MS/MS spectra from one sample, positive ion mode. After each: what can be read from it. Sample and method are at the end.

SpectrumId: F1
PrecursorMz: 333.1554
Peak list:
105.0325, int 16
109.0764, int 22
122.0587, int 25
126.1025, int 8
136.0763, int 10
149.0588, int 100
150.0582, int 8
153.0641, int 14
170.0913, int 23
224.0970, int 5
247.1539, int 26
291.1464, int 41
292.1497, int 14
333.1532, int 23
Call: Mass differences fit C3H2O3 to 247.1539. Fragments with one fitting formula: 170.0913 C7H12N3O2+. RT = 77 s

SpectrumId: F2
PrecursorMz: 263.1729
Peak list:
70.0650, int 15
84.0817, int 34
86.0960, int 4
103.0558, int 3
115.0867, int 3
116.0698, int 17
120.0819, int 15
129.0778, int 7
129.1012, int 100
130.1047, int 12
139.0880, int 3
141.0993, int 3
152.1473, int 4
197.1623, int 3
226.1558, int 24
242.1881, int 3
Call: Fragments with one fitting formula: 116.0698 C5H10NO2+, 70.0650 C4H8N+. RT = 178 s

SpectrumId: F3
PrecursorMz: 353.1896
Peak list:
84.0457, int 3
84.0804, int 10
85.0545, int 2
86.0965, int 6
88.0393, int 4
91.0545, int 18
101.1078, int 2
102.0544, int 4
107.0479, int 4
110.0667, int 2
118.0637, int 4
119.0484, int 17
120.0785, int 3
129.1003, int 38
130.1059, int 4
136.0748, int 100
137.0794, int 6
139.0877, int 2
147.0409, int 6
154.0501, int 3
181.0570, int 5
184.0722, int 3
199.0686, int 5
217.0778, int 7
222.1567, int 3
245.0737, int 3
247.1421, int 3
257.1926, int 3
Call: Fragments with one fitting formula: 91.0545 C7H7+, 86.0965 C5H12N+, 84.0804 C5H10N+. RT = 197 s

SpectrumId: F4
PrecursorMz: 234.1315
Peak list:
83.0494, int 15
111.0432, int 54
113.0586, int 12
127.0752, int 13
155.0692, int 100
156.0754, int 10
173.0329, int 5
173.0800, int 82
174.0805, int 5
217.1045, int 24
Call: Likely Lactone G (AA-DEG), O=C1CCCCC(=O)OCCOCCO1 (C10H16O5, [M+NH4]+). (p = 0.80). RT = 203 s.
Ranked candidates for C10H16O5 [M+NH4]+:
- Lactone G (AA-DEG), O=C1CCCCC(=O)OCCOCCO1: 0.80
- not listed: 0.20
Annotated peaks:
- 83.0494 C5H7O+
- 111.0432 C6H7O2+
- 113.0586 C6H9O2+
- 127.0752 C7H11O2+
- 155.0692 C8H11O3+ (loss of C2H9NO2)
- 173.0800 C8H13O4+ (loss of C2H7NO)

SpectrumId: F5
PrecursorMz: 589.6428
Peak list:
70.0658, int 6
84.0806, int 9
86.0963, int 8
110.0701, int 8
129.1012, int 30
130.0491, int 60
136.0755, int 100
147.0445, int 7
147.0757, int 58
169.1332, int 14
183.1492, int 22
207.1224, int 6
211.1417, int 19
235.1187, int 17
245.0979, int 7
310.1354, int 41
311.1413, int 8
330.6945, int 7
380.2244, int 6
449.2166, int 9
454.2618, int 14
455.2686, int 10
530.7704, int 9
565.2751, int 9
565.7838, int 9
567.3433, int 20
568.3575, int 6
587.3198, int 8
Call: Fragments with one fitting formula: 169.1332 C9H17N2O+, 147.0757 C5H11N2O3+, 136.0755 C8H10NO+, 130.0491 C5H8NO3+, 110.0701 C5H8N3+, 86.0963 C5H12N+, 84.0806 C5H10N+. RT = 208 s

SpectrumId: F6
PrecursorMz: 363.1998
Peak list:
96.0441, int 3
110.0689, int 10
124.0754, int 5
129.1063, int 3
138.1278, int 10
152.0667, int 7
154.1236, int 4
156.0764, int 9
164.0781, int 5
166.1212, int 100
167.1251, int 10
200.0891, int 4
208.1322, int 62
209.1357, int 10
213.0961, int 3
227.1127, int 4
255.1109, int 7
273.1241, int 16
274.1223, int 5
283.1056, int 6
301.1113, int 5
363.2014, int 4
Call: Fragments with one fitting formula: 138.1278 C9H16N+, 124.0754 C7H10NO+. RT = 211 s

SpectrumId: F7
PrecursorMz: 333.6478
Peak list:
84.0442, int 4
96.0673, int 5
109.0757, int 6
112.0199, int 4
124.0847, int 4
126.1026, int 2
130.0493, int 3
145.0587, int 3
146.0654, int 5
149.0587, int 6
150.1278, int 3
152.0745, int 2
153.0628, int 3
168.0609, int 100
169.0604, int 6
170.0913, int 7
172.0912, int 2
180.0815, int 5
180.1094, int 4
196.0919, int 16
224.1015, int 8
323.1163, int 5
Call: Fragments with one fitting formula: 109.0757 C6H9N2+. RT = 219 s

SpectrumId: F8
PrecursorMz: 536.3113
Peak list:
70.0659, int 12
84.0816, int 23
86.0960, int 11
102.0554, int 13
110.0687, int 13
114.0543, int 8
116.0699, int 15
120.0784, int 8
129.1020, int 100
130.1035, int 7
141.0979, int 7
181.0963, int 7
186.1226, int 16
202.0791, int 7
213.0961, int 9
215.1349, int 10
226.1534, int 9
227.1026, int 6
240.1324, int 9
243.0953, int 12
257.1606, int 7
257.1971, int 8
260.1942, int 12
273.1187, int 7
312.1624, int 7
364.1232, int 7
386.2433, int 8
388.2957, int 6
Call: Fragments with one fitting formula: 129.1020 C6H13N2O+, 116.0699 C5H10NO2+, 114.0543 C5H8NO2+, 86.0960 C5H12N+. RT = 219 s

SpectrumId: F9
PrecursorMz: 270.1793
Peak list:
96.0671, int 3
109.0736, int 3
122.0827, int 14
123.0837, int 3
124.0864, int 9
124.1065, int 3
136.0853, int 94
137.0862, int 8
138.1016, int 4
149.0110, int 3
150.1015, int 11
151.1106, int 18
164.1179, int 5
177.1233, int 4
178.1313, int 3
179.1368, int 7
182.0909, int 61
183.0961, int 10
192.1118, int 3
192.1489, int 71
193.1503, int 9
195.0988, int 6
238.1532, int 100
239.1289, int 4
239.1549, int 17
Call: Tentative composition C13H24N3O3+. This scan alone may not settle the call. (p = 0.81). RT = 224 s.
Annotated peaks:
- 122.0827 C7H10N2+•
- 124.0864 C6H10N3+
- 136.0853 C7H10N3+
- 138.1016 C7H12N3+
- 150.1015 C8H12N3+
- 151.1106 C10H15O+
- 164.1179 C9H14N3+
- 177.1233 C7H17N2O3+ (loss of C6H7N)
- 182.0909 C8H12N3O2+ (loss of C5H12O)
- 192.1489 C11H18N3+ (loss of C2H6O3)
- 238.1532 C12H20N3O2+ (loss of CH4O)

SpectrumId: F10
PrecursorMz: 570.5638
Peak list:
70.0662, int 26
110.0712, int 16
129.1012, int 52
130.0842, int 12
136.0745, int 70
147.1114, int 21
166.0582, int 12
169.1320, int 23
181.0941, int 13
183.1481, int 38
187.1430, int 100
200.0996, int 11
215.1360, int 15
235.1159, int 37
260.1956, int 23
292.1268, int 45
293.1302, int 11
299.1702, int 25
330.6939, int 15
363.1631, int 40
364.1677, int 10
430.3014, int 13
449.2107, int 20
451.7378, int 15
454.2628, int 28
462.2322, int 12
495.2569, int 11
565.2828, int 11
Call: Fragments with one fitting formula: 147.1114 C6H15N2O2+. RT = 230 s

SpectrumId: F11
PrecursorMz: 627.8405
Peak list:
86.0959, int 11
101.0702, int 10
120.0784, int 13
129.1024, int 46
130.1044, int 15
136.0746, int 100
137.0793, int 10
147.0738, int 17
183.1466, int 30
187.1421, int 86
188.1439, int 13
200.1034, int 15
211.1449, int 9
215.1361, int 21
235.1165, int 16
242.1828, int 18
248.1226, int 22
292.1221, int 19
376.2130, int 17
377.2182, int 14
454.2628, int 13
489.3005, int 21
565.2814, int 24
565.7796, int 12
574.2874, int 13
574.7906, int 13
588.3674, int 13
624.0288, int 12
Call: Fragments with one fitting formula: 129.1024 C6H13N2O+, 101.0702 C4H9N2O+, 86.0959 C5H12N+. RT = 231 s

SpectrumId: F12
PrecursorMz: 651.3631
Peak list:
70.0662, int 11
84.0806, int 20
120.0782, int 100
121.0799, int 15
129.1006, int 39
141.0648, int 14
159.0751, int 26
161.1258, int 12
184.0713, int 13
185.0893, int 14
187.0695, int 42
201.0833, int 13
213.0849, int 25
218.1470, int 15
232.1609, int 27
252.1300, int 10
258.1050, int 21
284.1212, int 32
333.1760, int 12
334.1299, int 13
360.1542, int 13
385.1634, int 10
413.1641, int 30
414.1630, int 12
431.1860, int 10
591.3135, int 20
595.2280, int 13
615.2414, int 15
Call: Fragments with one fitting formula: 159.0751 C6H11N2O3+, 141.0648 C6H9N2O2+, 84.0806 C5H10N+. RT = 239 s

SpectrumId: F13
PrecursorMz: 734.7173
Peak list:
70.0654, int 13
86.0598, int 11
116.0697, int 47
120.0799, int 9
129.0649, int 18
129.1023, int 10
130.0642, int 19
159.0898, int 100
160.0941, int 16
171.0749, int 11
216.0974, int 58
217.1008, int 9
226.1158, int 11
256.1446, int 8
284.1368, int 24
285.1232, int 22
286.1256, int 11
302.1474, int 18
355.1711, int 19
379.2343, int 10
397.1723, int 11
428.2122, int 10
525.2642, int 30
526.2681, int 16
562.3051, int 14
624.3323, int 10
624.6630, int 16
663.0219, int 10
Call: Fragments with one fitting formula: 171.0749 C7H11N2O3+, 130.0642 C9H8N+, 129.1023 C6H13N2O+, 129.0649 C5H9N2O2+, 120.0799 C8H10N+, 116.0697 C5H10NO2+, 86.0598 C4H8NO+, 70.0654 C4H8N+. RT = 248 s

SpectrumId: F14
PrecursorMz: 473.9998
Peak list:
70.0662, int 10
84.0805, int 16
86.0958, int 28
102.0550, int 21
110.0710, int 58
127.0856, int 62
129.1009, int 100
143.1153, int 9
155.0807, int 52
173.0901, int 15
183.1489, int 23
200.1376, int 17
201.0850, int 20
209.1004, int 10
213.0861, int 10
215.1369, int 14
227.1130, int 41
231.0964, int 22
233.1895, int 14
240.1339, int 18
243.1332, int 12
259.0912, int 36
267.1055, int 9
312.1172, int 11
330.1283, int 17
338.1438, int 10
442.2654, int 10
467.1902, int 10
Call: Fragments with one fitting formula: 155.0807 C7H11N2O2+, 102.0550 C4H8NO2+, 86.0958 C5H12N+, 84.0805 C5H10N+. RT = 263 s

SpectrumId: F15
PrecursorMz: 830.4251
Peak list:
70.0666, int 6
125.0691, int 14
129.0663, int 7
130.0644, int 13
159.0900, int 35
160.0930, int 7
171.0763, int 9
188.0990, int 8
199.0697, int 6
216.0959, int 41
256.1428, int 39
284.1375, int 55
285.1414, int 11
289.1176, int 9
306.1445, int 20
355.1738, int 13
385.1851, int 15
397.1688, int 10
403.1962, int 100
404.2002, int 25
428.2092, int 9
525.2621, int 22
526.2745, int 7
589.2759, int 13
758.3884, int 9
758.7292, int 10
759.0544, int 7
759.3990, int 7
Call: Fragments with one fitting formula: 130.0644 C9H8N+. RT = 266 s

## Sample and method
Source given for the study: food metagenome
Mass spectrometer: maXis
Material: Duck_cooked_NS_as_to_skin_eaten
Method: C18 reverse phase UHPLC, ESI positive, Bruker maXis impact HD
Setting: solid material, frozen
Extract: ethanol-water (19:1)
Data set: GFOP - Food - Beverage - Data set 1
Repository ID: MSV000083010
